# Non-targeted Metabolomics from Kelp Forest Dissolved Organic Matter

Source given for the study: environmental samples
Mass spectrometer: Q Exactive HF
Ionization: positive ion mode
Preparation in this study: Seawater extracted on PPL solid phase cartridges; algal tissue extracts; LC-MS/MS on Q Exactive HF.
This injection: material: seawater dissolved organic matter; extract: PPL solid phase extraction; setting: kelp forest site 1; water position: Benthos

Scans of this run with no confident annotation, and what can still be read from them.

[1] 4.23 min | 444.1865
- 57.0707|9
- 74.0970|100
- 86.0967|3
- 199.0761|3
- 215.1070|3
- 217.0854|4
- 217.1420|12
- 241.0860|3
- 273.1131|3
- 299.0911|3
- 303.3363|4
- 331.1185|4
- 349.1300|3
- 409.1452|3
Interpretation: Best ion formula, uncertain: C20H30NO10+. Another ion of the same compound would help confirm this.
Annotated peaks: 57.0707: C4H9+; 331.1185: C18H19O6+ loss of C2H11NO4

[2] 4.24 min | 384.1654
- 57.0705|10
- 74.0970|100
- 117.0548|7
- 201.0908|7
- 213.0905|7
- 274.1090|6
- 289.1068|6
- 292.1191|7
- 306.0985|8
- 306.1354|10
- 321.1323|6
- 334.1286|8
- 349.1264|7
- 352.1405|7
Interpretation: Best ion formula, uncertain: C18H26NO8+.
Annotated peaks: 57.0705: C4H9+; 74.0970: C4H12N+; 117.0548: C5H9O3+; 201.0908: C13H13O2+ loss of C5H13NO6; 289.1068: C16H17O5+ loss of C2H9NO3; 292.1191: C15H18NO5+ loss of C3H8O3; 306.0985: C15H16NO6+ loss of C3H10O2; 334.1286: C17H20NO6+ loss of CH6O2; 352.1405: C17H22NO7+ loss of CH4O

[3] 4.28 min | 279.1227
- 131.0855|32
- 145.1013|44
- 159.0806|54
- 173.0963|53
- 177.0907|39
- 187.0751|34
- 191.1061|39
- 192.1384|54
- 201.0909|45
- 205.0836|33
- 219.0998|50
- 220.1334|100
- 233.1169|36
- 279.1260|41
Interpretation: C15H19O5+; most likely C15H18O5 as [M+H]+. No structure assigned.
Annotated peaks: 131.0855: C10H11+ loss of C5H8O5; 145.1013: C11H13+ loss of C4H6O5; 159.0806: C11H11O+ loss of C4H8O4; 173.0963: C12H13O+ loss of C3H6O4; 177.0907: C11H13O2+ loss of C4H6O3; 187.0751: C12H11O2+ loss of C3H8O3; 191.1061: C12H15O2+ loss of C3H4O3; 201.0909: C13H13O2+ loss of C2H6O3; 233.1169: C14H17O3+ loss of CH2O2; 279.1260: C15H19O5+ precursor

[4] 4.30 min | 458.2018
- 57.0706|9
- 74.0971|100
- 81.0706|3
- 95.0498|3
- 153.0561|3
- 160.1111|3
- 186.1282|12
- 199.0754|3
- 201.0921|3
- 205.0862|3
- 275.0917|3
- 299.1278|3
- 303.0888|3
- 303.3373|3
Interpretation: Best ion formula, uncertain: C21H32NO10+. Another ion of the same compound would help confirm this.
Annotated peaks: 57.0706: C4H9+; 186.1282: C13H16N+

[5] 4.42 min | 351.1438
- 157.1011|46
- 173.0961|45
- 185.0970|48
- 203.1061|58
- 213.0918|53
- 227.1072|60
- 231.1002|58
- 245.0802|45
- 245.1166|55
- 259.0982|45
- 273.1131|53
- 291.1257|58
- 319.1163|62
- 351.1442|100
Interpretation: C18H23O7+; most likely C18H22O7 as [M+H]+. No structure assigned.
Annotated peaks: 157.1011: C12H13+ loss of C6H10O7; 173.0961: C12H13O+ loss of C6H10O6; 185.0970: C13H13O+ loss of C5H10O6; 203.1061: C13H15O2+ loss of C5H8O5; 213.0918: C14H13O2+ loss of C4H10O5; 227.1072: C15H15O2+ loss of C3H8O5; 273.1131: C16H17O4+ loss of C2H6O3; 351.1442: C18H23O7+ precursor

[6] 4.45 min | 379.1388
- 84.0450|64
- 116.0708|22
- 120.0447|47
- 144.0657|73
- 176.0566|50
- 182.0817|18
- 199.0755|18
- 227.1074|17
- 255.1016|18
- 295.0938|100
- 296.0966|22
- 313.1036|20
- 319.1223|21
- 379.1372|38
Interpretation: Ion formula C19H23O8+; adduct and structure open. A better scan would help confirm this.

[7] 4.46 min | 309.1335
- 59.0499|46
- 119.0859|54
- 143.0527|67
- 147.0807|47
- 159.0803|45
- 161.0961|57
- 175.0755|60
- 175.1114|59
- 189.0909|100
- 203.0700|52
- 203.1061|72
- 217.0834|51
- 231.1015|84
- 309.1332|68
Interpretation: C16H21O6+; most likely C16H20O6 as [M+H]+. No structure assigned.
Annotated peaks: 59.0499: C3H7O+; 119.0859: C9H11+ loss of C7H10O6; 147.0807: C10H11O+ loss of C6H10O5; 159.0803: C11H11O+ loss of C5H10O5; 161.0961: C11H13O+ loss of C5H8O5; 175.0755: C11H11O2+ loss of C5H10O4; 175.1114: C12H15O+ loss of C4H6O5; 189.0909: C12H13O2+ loss of C4H8O4; 203.0700: C12H11O3+ loss of C4H10O3; 203.1061: C13H15O2+ loss of C3H6O4; 231.1015: C14H15O3+ loss of C2H6O3; 309.1332: C16H21O6+ precursor

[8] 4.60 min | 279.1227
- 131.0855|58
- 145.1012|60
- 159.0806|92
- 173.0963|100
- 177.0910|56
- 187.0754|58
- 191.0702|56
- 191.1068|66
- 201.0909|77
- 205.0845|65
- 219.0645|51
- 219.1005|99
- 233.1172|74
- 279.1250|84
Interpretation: Neutral losses: CH2O2 to 233.1172. Low-mass fragments fit 145.1012 C11H13+, 131.0855 C10H11+.

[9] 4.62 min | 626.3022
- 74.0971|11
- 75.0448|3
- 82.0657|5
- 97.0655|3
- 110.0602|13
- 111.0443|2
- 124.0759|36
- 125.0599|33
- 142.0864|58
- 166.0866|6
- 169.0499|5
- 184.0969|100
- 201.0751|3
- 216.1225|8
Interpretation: Low-mass fragments fit 166.0866 C9H12NO2+, 142.0864 C7H12NO2+, 125.0599 C7H9O2+, 124.0759 C7H10NO+, 110.0602 C6H8NO+.

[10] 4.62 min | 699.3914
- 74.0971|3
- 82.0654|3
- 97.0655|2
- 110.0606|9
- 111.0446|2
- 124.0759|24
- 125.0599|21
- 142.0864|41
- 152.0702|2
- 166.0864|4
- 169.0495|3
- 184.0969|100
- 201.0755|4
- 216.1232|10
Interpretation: Tentative formulas, best first: C41H52FN4O5+ (86% of fragment height); C31H59N2O15+ (83% of fragment height). The first would be C41H51FN4O5 as [M+H]+. Assuming C41H52FN4O5+: main product ions: 216.1232 C10H18NO4+, 184.0969 C9H14NO3+, 142.0864 C7H12NO2+, 125.0599 C7H9O2+, 124.0759 C7H10NO+.

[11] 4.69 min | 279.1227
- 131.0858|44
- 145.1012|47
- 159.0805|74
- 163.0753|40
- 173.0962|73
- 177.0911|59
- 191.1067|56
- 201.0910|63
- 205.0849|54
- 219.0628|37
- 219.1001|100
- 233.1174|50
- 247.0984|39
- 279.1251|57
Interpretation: Neutral losses: CH2O2 to 233.1174. Low-mass fragments fit 159.0805 C11H11O+, 145.1012 C11H13+, 131.0858 C10H11+.

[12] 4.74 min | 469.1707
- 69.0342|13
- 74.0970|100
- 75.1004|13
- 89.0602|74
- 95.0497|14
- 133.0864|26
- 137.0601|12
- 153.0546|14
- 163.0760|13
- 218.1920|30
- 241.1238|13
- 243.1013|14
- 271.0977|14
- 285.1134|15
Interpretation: Low-mass fragments fit 153.0546 C8H9O3+, 137.0601 C8H9O2+, 133.0864 C6H13O3+, 95.0497 C6H7O+, 89.0602 C4H9O2+, 74.0970 C4H12N+. Often a marker: 133.0864 (polyethylene glycol unit), 89.0602 (polyethylene glycol unit); isomers are possible.

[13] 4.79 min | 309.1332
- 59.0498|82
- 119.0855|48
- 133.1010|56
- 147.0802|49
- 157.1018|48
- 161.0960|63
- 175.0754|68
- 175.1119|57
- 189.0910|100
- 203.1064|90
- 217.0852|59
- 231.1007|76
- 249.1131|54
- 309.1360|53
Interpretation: Neutral losses: C2H4O2 to 249.1131, C6H10O5 to 147.0802, C6H8O6 to 133.1010. Low-mass fragments fit 161.0960 C11H13O+, 157.1018 C12H13+, 133.1010 C10H13+, 119.0855 C9H11+.

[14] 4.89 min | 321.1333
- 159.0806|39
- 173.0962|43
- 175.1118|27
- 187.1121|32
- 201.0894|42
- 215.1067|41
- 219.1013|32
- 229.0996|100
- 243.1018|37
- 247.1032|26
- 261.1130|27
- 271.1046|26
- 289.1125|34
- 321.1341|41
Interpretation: Ion formula C17H21O6+; adduct and structure open.
Annotated peaks: 159.0806: C11H11O+ loss of C6H10O5; 173.0962: C12H13O+ loss of C5H8O5; 175.1118: C12H15O+ loss of C5H6O5; 187.1121: C13H15O+ loss of C4H6O5; 215.1067: C14H15O2+ loss of C3H6O4; 219.1013: C13H15O3+ loss of C4H6O3; 243.1018: C15H15O3+ loss of C2H6O3; 261.1130: C15H17O4+ loss of C2H4O2; 321.1341: C17H21O6+ precursor

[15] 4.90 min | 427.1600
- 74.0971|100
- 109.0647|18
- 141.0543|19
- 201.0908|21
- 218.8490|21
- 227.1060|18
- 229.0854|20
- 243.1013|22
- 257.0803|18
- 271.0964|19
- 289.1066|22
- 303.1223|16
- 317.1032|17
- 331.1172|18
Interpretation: Best ion formula, uncertain: C20H27O10+.
Annotated peaks: 109.0647: C7H9O+; 141.0543: C7H9O3+; 201.0908: C13H13O2+; 229.0854: C14H13O3+ loss of C6H14O7; 243.1013: C15H15O3+ loss of C5H12O7; 303.1223: C17H19O5+ loss of C3H8O5; 317.1032: C17H17O6+ loss of C3H10O4

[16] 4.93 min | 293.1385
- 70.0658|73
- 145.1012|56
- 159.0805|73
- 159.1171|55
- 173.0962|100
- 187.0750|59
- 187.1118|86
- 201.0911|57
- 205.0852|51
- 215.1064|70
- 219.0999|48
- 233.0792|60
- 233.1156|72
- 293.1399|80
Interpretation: Low-mass fragments fit 159.1171 C12H15+, 159.0805 C11H11O+, 145.1012 C11H13+.

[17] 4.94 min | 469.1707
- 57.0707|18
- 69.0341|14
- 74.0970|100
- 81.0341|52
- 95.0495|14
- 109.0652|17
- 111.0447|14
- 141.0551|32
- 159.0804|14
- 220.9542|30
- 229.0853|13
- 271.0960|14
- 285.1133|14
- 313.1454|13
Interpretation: Best ion formula, uncertain: C22H29O11+.
Annotated peaks: 57.0707: C4H9+; 69.0341: C4H5O+; 81.0341: C5H5O+; 95.0495: C6H7O+; 109.0652: C7H9O+; 111.0447: C6H7O2+; 141.0551: C7H9O3+; 159.0804: C11H11O+; 285.1133: C17H17O4+ loss of C5H12O7

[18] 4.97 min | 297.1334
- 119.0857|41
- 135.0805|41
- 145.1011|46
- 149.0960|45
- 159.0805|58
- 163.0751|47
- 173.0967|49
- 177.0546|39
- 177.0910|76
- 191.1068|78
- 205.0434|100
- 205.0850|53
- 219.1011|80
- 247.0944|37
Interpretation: C15H21O6+; most likely C15H20O6 as [M+H]+. No structure assigned.
Annotated peaks: 119.0857: C9H11+ loss of C6H10O6; 135.0805: C9H11O+ loss of C6H10O5; 145.1011: C11H13+ loss of C4H8O6; 149.0960: C10H13O+ loss of C5H8O5; 159.0805: C11H11O+ loss of C4H10O5; 163.0751: C10H11O2+ loss of C5H10O4; 173.0967: C12H13O+ loss of C3H8O5; 177.0546: C10H9O3+ loss of C5H12O3; 177.0910: C11H13O2+ loss of C4H8O4; 191.1068: C12H15O2+ loss of C3H6O4; 219.1011: C13H15O3+ loss of C2H6O3

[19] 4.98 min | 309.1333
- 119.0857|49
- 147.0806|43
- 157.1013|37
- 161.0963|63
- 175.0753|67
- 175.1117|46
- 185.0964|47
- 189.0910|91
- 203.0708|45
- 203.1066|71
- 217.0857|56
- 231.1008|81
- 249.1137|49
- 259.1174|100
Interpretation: C16H21O6+; most likely C16H20O6 as [M+H]+. No structure assigned.
Annotated peaks: 119.0857: C9H11+ loss of C7H10O6; 147.0806: C10H11O+ loss of C6H10O5; 157.1013: C12H13+ loss of C4H8O6; 161.0963: C11H13O+ loss of C5H8O5; 175.0753: C11H11O2+ loss of C5H10O4; 175.1117: C12H15O+ loss of C4H6O5; 185.0964: C13H13O+ loss of C3H8O5; 189.0910: C12H13O2+ loss of C4H8O4; 203.0708: C12H11O3+ loss of C4H10O3; 203.1066: C13H15O2+ loss of C3H6O4; 217.0857: C13H13O3+ loss of C3H8O3; 259.1174: C12H19O6+ loss of C4H2

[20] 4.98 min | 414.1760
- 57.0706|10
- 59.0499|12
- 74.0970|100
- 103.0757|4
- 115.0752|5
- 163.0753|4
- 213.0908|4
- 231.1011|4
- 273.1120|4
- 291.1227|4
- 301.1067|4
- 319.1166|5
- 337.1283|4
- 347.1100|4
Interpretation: Best ion formula, uncertain: C19H28NO9+.
Annotated peaks: 57.0706: C4H9+; 59.0499: C3H7O+; 74.0970: C4H12N+; 103.0757: C5H11O2+; 115.0752: C6H11O2+; 273.1120: C16H17O4+ loss of C3H11NO5; 291.1227: C16H19O5+ loss of C3H9NO4; 301.1067: C17H17O5+ loss of C2H11NO4
Ranked candidates: Hirsutolide, CC(=O)OCC1=C2C(=CC3(C)CCC(O)(O3)C(C)(O)CC2OC(C)=O)OC1=O as [M+NH4]+, p=20%; CCN(CC)Cc1c(O)c(OC)c(O)c2c1C(=O)OC1C2OC(CO)C(O)C1O as [M+H]+, p=15%; none of these, p=65%

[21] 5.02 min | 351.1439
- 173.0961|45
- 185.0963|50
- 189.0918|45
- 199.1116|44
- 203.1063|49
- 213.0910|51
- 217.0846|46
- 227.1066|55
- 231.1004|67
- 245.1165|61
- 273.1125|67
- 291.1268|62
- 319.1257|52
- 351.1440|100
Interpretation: C18H23O7+; most likely C18H22O7 as [M+H]+. No structure assigned.
Annotated peaks: 173.0961: C12H13O+ loss of C6H10O6; 185.0963: C13H13O+ loss of C5H10O6; 189.0918: C12H13O2+ loss of C6H10O5; 199.1116: C14H15O+ loss of C4H8O6; 203.1063: C13H15O2+ loss of C5H8O5; 213.0910: C14H13O2+ loss of C4H10O5; 227.1066: C15H15O2+ loss of C3H8O5; 273.1125: C16H17O4+ loss of C2H6O3; 351.1440: C18H23O7+ precursor

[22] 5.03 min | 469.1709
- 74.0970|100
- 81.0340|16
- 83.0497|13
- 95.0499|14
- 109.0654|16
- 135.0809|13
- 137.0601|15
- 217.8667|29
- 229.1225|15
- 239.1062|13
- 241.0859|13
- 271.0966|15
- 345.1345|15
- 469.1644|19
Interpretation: Low-mass fragments fit 137.0601 C8H9O2+, 135.0809 C9H11O+, 109.0654 C7H9O+, 83.0497 C5H7O+, 81.0340 C5H5O+, 74.0970 C4H12N+.

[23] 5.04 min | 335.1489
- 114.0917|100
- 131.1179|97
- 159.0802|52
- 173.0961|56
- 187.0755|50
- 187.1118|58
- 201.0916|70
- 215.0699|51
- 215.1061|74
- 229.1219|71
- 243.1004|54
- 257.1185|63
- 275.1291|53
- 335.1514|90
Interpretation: Ion formula C18H23O6+; adduct and structure open.
Annotated peaks: 159.0802: C11H11O+ loss of C7H12O5; 173.0961: C12H13O+ loss of C6H10O5; 187.0755: C12H11O2+ loss of C6H12O4; 187.1118: C13H15O+ loss of C5H8O5; 201.0916: C13H13O2+ loss of C5H10O4; 215.0699: C13H11O3+ loss of C5H12O3; 215.1061: C14H15O2+ loss of C4H8O4; 229.1219: C15H17O2+ loss of C3H6O4; 257.1185: C16H17O3+ loss of C2H6O3; 275.1291: C16H19O4+ loss of C2H4O2; 335.1514: C18H23O6+ precursor

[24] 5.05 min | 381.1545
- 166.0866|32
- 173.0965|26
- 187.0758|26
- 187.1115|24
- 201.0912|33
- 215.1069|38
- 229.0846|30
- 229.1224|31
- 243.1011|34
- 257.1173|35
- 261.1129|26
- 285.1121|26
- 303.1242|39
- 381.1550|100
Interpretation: C19H25O8+; most likely C19H24O8 as [M+H]+. No structure assigned.
Annotated peaks: 173.0965: C12H13O+; 187.0758: C12H11O2+ loss of C7H14O6; 187.1115: C13H15O+ loss of C6H10O7; 201.0912: C13H13O2+ loss of C6H12O6; 215.1069: C14H15O2+ loss of C5H10O6; 229.1224: C15H17O2+ loss of C4H8O6; 243.1011: C15H15O3+ loss of C4H10O5; 257.1173: C16H17O3+ loss of C3H8O5; 261.1129: C15H17O4+ loss of C4H8O4; 285.1121: C17H17O4+ loss of C2H8O4; 303.1242: C17H19O5+ loss of C2H6O3; 381.1550: C19H25O8+ precursor

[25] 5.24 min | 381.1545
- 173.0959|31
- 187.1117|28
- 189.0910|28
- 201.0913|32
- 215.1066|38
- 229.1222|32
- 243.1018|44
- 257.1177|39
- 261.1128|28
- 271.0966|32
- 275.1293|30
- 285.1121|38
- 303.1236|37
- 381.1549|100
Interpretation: C19H25O8+; most likely C19H24O8 as [M+H]+. No structure assigned.
Annotated peaks: 173.0959: C12H13O+; 187.1117: C13H15O+ loss of C6H10O7; 189.0910: C12H13O2+ loss of C7H12O6; 201.0913: C13H13O2+ loss of C6H12O6; 215.1066: C14H15O2+ loss of C5H10O6; 229.1222: C15H17O2+ loss of C4H8O6; 243.1018: C15H15O3+ loss of C4H10O5; 257.1177: C16H17O3+ loss of C3H8O5; 261.1128: C15H17O4+ loss of C4H8O4; 271.0966: C16H15O4+ loss of C3H10O4; 275.1293: C16H19O4+ loss of C3H6O4; 285.1121: C17H17O4+ loss of C2H8O4; 303.1236: C17H19O5+ loss of C2H6O3; 381.1549: C19H25O8+ precursor

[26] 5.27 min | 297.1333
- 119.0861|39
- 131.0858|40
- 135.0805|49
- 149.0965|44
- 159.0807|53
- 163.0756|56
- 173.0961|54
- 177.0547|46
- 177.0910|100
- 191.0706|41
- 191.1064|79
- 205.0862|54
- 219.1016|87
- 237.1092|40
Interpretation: C15H21O6+; most likely C15H20O6 as [M+H]+. No structure assigned.
Annotated peaks: 119.0861: C9H11+ loss of C6H10O6; 131.0858: C10H11+ loss of C5H10O6; 135.0805: C9H11O+ loss of C6H10O5; 149.0965: C10H13O+ loss of C5H8O5; 159.0807: C11H11O+ loss of C4H10O5; 163.0756: C10H11O2+ loss of C5H10O4; 173.0961: C12H13O+ loss of C3H8O5; 177.0547: C10H9O3+ loss of C5H12O3; 177.0910: C11H13O2+ loss of C4H8O4; 191.0706: C11H11O3+ loss of C4H10O3; 191.1064: C12H15O2+ loss of C3H6O4; 205.0862: C12H13O3+ loss of C3H8O3; 219.1016: C13H15O3+ loss of C2H6O3

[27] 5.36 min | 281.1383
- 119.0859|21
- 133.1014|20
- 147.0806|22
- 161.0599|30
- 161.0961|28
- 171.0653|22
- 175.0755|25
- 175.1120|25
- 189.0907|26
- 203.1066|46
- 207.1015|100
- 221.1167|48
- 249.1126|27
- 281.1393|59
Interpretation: C15H21O5+; most likely C15H20O5 as [M+H]+. No structure assigned.
Annotated peaks: 119.0859: C9H11+ loss of C6H10O5; 133.1014: C10H13+ loss of C5H8O5; 147.0806: C10H11O+ loss of C5H10O4; 161.0599: C10H9O2+ loss of C5H12O3; 161.0961: C11H13O+ loss of C4H8O4; 171.0653: C8H11O4+ loss of C7H10O; 175.0755: C11H11O2+ loss of C4H10O3; 175.1120: C12H15O+ loss of C3H6O4; 189.0907: C12H13O2+ loss of C3H8O3; 203.1066: C13H15O2+ loss of C2H6O3; 207.1015: C12H15O3+ loss of C3H6O2; 249.1126: C14H17O4+ loss of CH4O; 281.1393: C15H21O5+ precursor

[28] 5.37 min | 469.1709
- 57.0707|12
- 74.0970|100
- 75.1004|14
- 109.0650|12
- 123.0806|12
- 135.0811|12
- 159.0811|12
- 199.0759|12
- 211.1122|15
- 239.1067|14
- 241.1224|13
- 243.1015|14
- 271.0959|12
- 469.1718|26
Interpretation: Low-mass fragments fit 135.0811 C9H11O+, 123.0806 C8H11O+, 109.0650 C7H9O+, 74.0970 C4H12N+.

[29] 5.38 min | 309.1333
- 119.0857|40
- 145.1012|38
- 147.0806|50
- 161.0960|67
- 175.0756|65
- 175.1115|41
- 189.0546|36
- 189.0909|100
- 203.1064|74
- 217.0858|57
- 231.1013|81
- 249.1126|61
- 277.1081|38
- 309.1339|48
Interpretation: C16H21O6+; most likely C16H20O6 as [M+H]+. No structure assigned.
Annotated peaks: 119.0857: C9H11+ loss of C7H10O6; 145.1012: C11H13+ loss of C5H8O6; 147.0806: C10H11O+ loss of C6H10O5; 161.0960: C11H13O+ loss of C5H8O5; 175.0756: C11H11O2+ loss of C5H10O4; 175.1115: C12H15O+ loss of C4H6O5; 189.0546: C11H9O3+ loss of C5H12O3; 189.0909: C12H13O2+ loss of C4H8O4; 203.1064: C13H15O2+ loss of C3H6O4; 217.0858: C13H13O3+ loss of C3H8O3; 231.1013: C14H15O3+ loss of C2H6O3; 249.1126: C14H17O4+ loss of C2H4O2; 277.1081: C15H17O5+ loss of CH4O; 309.1339: C16H21O6+ precursor
